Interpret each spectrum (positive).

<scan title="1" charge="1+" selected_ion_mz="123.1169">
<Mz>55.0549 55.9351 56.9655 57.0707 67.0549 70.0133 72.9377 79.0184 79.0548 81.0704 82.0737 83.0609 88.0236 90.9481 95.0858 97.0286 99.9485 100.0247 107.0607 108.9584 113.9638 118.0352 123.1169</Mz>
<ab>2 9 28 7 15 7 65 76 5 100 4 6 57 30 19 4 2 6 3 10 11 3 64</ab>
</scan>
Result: Ion formula C9H15+; adduct and structure open. Much of the strong signal is not assigned to this ion. Observed at 448 s.

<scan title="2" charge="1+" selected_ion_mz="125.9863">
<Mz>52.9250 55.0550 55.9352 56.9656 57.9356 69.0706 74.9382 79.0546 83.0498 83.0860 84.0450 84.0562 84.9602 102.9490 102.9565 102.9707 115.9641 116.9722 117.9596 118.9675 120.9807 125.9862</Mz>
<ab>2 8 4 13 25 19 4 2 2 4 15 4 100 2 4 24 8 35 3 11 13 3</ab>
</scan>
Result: Likely inorganic or metal-containing ion. (p = 0.80). Observed at 449 s.

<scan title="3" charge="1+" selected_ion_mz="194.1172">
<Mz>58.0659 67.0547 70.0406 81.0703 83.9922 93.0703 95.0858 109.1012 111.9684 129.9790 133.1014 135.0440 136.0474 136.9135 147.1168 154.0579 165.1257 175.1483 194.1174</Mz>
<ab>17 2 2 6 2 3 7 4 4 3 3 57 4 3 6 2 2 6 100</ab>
<label>"C3H8N+" "" "" "C6H9+" "" "C7H9+" "C7H11+ loss of C4H5NO2" "C8H13+ loss of C3H3NO2" "" "" "C10H13+ loss of CH3NO2" "C8H7O2+ loss of C3H9N" "" "" "" "" "" "" "precursor"</label>
</scan>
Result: Tentatively (4-carboxyphenyl)methyl-trimethylazanium, C[N+](C)(C)Cc1ccc(C(=O)O)cc1 (C11H16NO2, [M]+). (p = 0.54). Observed at 450 s.
Structure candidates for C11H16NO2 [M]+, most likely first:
- (4-carboxyphenyl)methyl-trimethylazanium, C[N+](C)(C)Cc1ccc(C(=O)O)cc1 54%
- (3-carboxyphenyl)methyl-trimethylazanium, C[N+](C)(C)Cc1cccc(C(=O)O)c1 6%
- something else 40%

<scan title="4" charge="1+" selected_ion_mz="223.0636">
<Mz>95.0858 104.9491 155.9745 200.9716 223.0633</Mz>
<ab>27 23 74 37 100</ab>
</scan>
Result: Likely inorganic or metal-containing ion. This scan alone may not settle the call. (p = 0.78). Observed at 452 s.

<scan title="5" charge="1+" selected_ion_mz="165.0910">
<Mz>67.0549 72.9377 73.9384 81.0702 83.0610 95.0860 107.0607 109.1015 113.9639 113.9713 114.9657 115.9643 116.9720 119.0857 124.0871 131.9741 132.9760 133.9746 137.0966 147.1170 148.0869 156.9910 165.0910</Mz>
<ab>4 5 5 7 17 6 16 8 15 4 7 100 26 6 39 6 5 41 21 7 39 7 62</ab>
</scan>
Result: Ion formula probably C10H13O2+. Possibly formed in the source. Much of the strong signal is not assigned to this ion. Observed at 456 s.

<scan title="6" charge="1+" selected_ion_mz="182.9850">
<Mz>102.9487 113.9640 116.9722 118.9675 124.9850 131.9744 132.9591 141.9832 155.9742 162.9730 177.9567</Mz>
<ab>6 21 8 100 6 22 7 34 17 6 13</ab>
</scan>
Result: Likely inorganic or metal-containing ion. (p = 0.80). Observed at 463 s.

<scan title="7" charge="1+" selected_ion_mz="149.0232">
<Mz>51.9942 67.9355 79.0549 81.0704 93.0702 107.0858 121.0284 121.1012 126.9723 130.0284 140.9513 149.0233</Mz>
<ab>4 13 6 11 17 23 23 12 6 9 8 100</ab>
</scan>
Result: Ion formula probably C8H5O3+. Observed at 470 s.

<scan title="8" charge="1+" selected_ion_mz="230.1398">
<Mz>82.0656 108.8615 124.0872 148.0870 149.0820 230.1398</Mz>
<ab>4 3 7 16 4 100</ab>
<label>"C5H8N+" "" "C6H10N3+" "C8H10N3+ loss of C4H6N2" "C7H9N4+ loss of C5H7N" "precursor"</label>
</scan>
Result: Ion C12H16N5+, likely [M+H]+ of C12H15N5; structure open. Likely class: Diazines. (p = 0.89). Observed at 473 s.
Structure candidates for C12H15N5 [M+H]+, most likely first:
- Cc1cc(C)nc(Nc2nc(C)cc(C)n2)n1 49%
- something else 51%

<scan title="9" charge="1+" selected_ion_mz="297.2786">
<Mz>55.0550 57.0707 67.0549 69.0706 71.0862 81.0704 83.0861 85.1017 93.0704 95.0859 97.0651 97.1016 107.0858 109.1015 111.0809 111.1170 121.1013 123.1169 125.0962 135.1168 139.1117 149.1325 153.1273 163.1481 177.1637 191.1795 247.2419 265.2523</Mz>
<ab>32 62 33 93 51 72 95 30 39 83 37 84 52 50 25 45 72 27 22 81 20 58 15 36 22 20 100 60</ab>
<label>"C4H7+" "C4H9+" "C5H7+" "C5H9+" "C5H11+" "C6H9+" "C6H11+" "C6H13+" "C7H9+" "C7H11+" "C6H9O+" "C7H13+" "C8H11+" "C8H13+" "C7H11O+" "C8H15+" "C9H13+" "C9H15+" "C8H13O+" "C10H15+" "C9H15O+" "C11H17+" "C10H17O+" "C12H19+" "" "" "C18H31+ loss of CH6O2" "C18H33O+ loss of CH4O"</label>
</scan>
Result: Tentatively the lipid FA 18:1 methyl ester (C19H36O2, [M+H]+). (p = 0.65). Observed at 473 s.

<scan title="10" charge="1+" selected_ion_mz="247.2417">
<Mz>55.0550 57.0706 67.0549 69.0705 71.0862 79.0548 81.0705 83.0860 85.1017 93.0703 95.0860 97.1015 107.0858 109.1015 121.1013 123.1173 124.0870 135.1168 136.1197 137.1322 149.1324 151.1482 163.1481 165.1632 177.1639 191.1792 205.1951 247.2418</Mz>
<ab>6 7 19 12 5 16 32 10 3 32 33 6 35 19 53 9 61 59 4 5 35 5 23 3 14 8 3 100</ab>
<label>"C4H7+" "C4H9+" "C5H7+" "C5H9+" "C5H11+" "C6H7+" "C6H9+" "C6H11+" "C6H13+" "C7H9+" "C7H11+" "C7H13+" "C8H11+" "C8H13+" "C9H13+" "C9H15+" "" "C10H15+" "" "C10H17+" "C11H17+ loss of C7H14" "C11H19+ loss of C7H12" "C12H19+ loss of C6H12" "C12H21+ loss of C6H10" "C13H21+ loss of C5H10" "C14H23+ loss of C4H8" "C15H25+ loss of C3H6" "precursor"</label>
</scan>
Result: Ion formula C18H31+; adduct and structure open. (p = 1.00). Observed at 475 s.

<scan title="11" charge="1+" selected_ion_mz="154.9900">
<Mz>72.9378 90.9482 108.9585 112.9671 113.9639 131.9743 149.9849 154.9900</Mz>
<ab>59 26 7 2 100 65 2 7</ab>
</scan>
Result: Likely inorganic or metal-containing ion. (p = 0.80). Observed at 475 s.

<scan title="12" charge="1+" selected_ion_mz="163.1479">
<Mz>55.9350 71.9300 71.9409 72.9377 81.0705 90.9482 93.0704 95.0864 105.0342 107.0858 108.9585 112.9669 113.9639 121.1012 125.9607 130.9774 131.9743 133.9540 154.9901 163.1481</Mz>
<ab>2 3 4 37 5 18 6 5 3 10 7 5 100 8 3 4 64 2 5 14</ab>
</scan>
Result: Ion formula C12H19+; adduct and structure open. This scan alone may not settle the call. Much of the strong signal is not assigned to this ion. Observed at 478 s.

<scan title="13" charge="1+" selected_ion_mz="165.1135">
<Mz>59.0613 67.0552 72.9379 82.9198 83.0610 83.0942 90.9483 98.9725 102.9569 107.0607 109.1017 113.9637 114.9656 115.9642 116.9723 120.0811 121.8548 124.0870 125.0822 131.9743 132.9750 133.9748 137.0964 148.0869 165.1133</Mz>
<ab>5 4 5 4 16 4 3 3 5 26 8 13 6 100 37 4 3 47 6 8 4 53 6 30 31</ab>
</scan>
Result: Ion formula probably C8H13N4+. Much of the strong signal is not assigned to this ion. Observed at 479 s.

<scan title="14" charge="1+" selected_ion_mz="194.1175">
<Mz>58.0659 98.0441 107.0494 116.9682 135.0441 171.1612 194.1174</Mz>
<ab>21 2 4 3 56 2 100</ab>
<label>"C3H8N+" "" "C7H7O+ loss of C4H9NO" "" "C8H7O2+ loss of C3H9N" "" "precursor"</label>
</scan>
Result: Tentatively (4-carboxyphenyl)methyl-trimethylazanium, C[N+](C)(C)Cc1ccc(C(=O)O)cc1 (C11H16NO2, [M]+). (p = 0.58). Observed at 481 s.
Structure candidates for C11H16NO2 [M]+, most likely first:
- (4-carboxyphenyl)methyl-trimethylazanium, C[N+](C)(C)Cc1ccc(C(=O)O)cc1 58%
- (3-carboxyphenyl)methyl-trimethylazanium, C[N+](C)(C)Cc1cccc(C(=O)O)c1 6%
- something else 36%

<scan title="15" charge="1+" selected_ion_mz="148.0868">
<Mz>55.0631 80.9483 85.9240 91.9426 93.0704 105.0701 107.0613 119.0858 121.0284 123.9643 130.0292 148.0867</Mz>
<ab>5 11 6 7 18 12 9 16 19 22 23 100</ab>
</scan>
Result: Ion formula C8H10N3+; adduct and structure open. This scan alone may not settle the call. Observed at 484 s.

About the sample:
Organism or sample type: Rattus norvegicus
Acquired on: Q Exactive
Material: feces
Time: time point 2
Method: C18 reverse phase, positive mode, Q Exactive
Latitude and longitude as deposited: 42.06 N, 87.67 W
Treatment: control diet
Strain: Sprague Dawley
Extract: methanol-water methanol-water (1:1)
Study: ONR Primary - Stool and Plasma
